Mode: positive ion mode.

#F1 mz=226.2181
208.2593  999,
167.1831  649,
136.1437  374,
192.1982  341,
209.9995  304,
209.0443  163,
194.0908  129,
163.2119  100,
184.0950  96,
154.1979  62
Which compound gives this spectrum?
Tentative composition C14H28NO+. A better scan would help confirm this. Much of the strong signal is not assigned to this ion. Eluted at 1.6 min.

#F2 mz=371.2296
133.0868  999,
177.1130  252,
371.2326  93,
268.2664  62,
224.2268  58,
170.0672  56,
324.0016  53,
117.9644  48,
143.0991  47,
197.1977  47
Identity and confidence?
Tentative composition C16H35O9+. Eluted at 2.4 min.
Peak assignments: 133.0868 = C6H13O3+; 177.1130 = C8H17O4+; 371.2326 = C16H35O9+ (precursor)

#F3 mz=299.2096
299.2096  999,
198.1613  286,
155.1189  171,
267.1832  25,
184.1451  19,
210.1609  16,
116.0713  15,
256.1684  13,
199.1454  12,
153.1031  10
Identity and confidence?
Candidate ion formulas, none certain: C14H27N4O3+, score 0.70. If right, neutral C14H26N4O3, [M+H]+. Assuming C14H27N4O3+: fragments: 267.1832 C13H23N4O2+, 210.1609 C11H20N3O+, 199.1454 C10H19N2O2+, 198.1613 C10H20N3O+, 184.1451 C9H18N3O+, 155.1189 C8H15N2O+, 116.0713 C5H10NO2+. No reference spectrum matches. Eluted at 2.6 min.

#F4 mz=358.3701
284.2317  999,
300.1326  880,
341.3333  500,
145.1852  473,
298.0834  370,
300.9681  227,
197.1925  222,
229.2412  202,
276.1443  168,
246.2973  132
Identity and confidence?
Tentative composition C22H48NO2+. Much of the strong signal is not assigned to this ion. Eluted at 1.6 min.

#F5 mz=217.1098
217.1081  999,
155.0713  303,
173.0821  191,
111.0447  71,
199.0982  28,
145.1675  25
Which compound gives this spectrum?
Fragments with one fitting formula: 173.0821 C8H13O4+, 155.0713 C8H11O3+. No formula scored well. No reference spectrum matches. Eluted at 1.7 min.

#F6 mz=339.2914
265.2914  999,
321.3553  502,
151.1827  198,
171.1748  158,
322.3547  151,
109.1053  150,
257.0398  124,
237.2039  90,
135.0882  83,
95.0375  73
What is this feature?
Tentative composition C21H39O3+. Eluted at 1.6 min.
Peak assignments: 171.1748 = C11H23O+; 265.2914 = C19H37+ (loss of C2H2O3)

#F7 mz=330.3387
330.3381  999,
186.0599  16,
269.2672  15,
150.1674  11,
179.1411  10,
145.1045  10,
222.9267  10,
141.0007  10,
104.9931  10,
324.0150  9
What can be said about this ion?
Tentative composition C20H44NO2+. Eluted at 1.3 min.

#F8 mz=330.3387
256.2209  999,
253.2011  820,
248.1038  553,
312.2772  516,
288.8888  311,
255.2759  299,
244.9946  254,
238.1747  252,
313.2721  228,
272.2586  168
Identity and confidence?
Tentative composition C20H44NO2+. Much of the strong signal is not assigned to this ion. Eluted at 1.3 min.

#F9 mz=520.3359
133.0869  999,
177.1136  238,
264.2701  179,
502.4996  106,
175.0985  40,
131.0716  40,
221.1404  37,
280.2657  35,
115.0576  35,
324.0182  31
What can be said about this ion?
Likely undecaethylene glycol, OCCOCCOCCOCCOCCOCCOCCOCCOCCOCCOCCO (C22H46O12, [M+NH4]+). Eluted at 2.3 min.
Structure candidates for C22H46O12 [M+NH4]+, most likely first: undecaethylene glycol, OCCOCCOCCOCCOCCOCCOCCOCCOCCOCCOCCO (0.79); none of these (0.21)
Peak assignments: 133.0869 = C6H13O3+ (*CCOCCOCCO); 177.1136 = C8H17O4+ (*CCOCCOCCOCCO); 264.2701 = C18H34N+

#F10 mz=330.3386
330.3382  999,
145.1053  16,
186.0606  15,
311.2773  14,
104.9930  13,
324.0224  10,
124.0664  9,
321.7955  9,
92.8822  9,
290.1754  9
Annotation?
Tentative composition C20H44NO2+. Eluted at 2.0 min.

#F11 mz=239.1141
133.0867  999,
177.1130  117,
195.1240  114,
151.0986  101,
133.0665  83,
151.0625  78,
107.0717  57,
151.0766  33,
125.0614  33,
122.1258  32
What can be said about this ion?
Mass differences fit CO2 to 195.1240. Fragments with one fitting formula: 151.0986 C7H11N4+, 151.0625 C6H7N4O+, 133.0867 C6H13O3+. Possible markers: 133.0867 (polyethylene glycol unit). Candidate ion formulas, none certain: C9H19O7+, score 0.47. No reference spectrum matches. Eluted at 2.4 min.

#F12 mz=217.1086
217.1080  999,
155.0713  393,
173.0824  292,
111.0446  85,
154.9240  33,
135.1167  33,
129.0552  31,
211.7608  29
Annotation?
Candidate ion formulas, none certain: C10H17O5+, score 0.57. If right, neutral C10H16O5, [M+H]+. Assuming C10H17O5+: fragment formulas: 173.0824 C8H13O4+, 155.0713 C8H11O3+, 129.0552 C6H9O3+, 111.0446 C6H7O2+. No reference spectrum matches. Eluted at 1.6 min.

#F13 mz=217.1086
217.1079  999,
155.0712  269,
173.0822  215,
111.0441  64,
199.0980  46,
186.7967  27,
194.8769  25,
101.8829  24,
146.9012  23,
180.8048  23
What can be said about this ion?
Mass differences fit H2O to 199.0980. Candidate ion formulas, none certain: C10H17O5+, score 0.85. If right, neutral C10H16O5, [M+H]+. Assuming C10H17O5+: fragments: 199.0980 C10H15O4+, 173.0822 C8H13O4+, 155.0712 C8H11O3+, 111.0441 C6H7O2+. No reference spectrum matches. Eluted at 1.9 min.

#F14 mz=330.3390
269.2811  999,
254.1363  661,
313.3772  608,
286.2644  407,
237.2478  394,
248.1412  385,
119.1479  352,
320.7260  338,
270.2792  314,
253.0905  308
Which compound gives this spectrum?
The ion is C20H44NO2+. A better scan would help confirm this. Much of the strong signal is not assigned to this ion. Eluted at 1.7 min.

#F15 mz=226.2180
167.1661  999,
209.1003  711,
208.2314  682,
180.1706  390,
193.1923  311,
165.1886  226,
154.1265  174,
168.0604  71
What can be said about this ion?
Tentative composition C14H28NO+. This ion alone may not settle the call. Much of the strong signal is not assigned to this ion. Eluted at 2.1 min.

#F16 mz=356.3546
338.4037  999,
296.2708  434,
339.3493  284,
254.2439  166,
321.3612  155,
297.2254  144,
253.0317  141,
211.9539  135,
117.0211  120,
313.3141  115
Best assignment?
Tentative composition C22H46NO2+. Much of the strong signal is not assigned to this ion. Eluted at 2.2 min.

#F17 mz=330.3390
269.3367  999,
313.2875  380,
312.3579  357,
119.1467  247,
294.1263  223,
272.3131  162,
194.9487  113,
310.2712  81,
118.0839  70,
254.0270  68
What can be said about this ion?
Tentative composition C20H44NO2+. A better scan would help confirm this. Much of the strong signal is not assigned to this ion. Eluted at 2.2 min.

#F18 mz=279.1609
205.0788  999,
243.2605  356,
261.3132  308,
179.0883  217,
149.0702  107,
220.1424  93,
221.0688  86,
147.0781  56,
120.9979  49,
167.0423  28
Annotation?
Tentative composition C16H23O4+. A better scan would help confirm this. Much of the strong signal is not assigned to this ion. Eluted at 2.1 min.

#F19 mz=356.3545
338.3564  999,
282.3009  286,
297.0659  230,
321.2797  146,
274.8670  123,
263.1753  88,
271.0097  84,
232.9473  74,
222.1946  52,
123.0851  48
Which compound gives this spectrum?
Tentative composition C22H46NO2+. A better scan would help confirm this. Much of the strong signal is not assigned to this ion. Eluted at 1.5 min.

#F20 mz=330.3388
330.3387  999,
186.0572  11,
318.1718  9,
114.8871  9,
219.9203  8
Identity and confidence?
Tentative composition C20H44NO2+. Eluted at 1.5 min.

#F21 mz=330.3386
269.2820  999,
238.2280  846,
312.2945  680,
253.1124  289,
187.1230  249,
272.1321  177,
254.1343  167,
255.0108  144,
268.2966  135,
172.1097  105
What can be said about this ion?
Tentative composition C20H44NO2+. Much of the strong signal is not assigned to this ion. Eluted at 2.1 min.

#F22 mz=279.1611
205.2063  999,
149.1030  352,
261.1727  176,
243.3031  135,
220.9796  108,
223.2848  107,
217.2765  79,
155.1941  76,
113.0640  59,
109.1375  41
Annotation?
Tentative composition C16H23O4+. A better scan would help confirm this. Much of the strong signal is not assigned to this ion. Eluted at 1.8 min.

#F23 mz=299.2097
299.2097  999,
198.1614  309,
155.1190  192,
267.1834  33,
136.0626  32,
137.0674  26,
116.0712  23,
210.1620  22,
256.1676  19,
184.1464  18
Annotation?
Mass differences fit CH4O to 267.1834. Fragments with one fitting formula: 155.1190 C8H15N2O+, 116.0712 C5H10NO2+. Candidate ion formulas, none certain: C14H27N4O3+, score 0.43. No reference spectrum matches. Eluted at 2.4 min.

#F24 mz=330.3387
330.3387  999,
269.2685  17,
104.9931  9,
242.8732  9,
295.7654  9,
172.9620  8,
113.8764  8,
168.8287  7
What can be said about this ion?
Tentative composition C20H44NO2+. Eluted at 1.9 min.

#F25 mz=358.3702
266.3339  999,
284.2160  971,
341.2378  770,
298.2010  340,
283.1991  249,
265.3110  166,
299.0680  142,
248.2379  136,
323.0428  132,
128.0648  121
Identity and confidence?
Tentative composition C22H48NO2+. A better scan would help confirm this. Much of the strong signal is not assigned to this ion. Eluted at 1.4 min.

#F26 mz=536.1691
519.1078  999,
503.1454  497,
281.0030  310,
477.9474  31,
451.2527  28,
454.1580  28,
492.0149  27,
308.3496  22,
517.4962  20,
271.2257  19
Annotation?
Likely siloxane background ion. A better scan would help confirm this. Eluted at 1.4 min.

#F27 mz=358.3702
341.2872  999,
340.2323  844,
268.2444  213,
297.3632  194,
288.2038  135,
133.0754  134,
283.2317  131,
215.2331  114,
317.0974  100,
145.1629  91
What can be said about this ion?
The ion is C22H48NO2+. A better scan would help confirm this. Much of the strong signal is not assigned to this ion. Eluted at 1.9 min.

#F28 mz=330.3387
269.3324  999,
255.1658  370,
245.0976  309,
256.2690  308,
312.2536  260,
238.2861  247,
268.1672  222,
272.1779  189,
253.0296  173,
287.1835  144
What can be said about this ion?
Tentative composition C20H44NO2+. Much of the strong signal is not assigned to this ion. Eluted at 1.9 min.

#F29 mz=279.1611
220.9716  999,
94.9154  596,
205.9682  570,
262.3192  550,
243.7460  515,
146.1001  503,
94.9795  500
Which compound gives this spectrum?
Tentative composition C16H23O4+. A better scan would help confirm this. Eluted at 1.9 min.

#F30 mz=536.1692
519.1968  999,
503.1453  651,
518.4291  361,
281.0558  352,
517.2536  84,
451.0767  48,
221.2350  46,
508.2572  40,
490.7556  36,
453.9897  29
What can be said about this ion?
Likely siloxane background ion. A better scan would help confirm this. Eluted at 1.3 min.

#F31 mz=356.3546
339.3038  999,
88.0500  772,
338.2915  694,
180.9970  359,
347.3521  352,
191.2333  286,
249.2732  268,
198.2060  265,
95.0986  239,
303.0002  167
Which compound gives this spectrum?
Tentative composition C22H46NO2+. Much of the strong signal is not assigned to this ion. Eluted at 1.8 min.

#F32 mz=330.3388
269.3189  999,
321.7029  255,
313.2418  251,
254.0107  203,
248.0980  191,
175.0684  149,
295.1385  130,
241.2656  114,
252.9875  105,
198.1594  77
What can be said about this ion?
Tentative composition C20H44NO2+. Much of the strong signal is not assigned to this ion. Eluted at 1.5 min.

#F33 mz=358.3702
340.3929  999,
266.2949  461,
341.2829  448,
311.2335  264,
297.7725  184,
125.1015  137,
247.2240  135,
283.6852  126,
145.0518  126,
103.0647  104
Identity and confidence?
Tentative composition C22H48NO2+. A better scan would help confirm this. Much of the strong signal is not assigned to this ion. Eluted at 1.7 min.

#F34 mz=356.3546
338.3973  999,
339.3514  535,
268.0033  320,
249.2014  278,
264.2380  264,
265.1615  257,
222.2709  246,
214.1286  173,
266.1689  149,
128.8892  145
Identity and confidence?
Tentative composition C22H46NO2+. Much of the strong signal is not assigned to this ion. Eluted at 2.0 min.

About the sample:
Organism: Homo sapiens
Mass spectrometer: LTQ Orbitrap Velos
Study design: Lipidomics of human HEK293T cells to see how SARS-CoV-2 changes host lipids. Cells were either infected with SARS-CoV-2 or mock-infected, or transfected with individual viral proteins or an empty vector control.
This injection: time: 48 h; material: cells; strain: HEK293T
Title: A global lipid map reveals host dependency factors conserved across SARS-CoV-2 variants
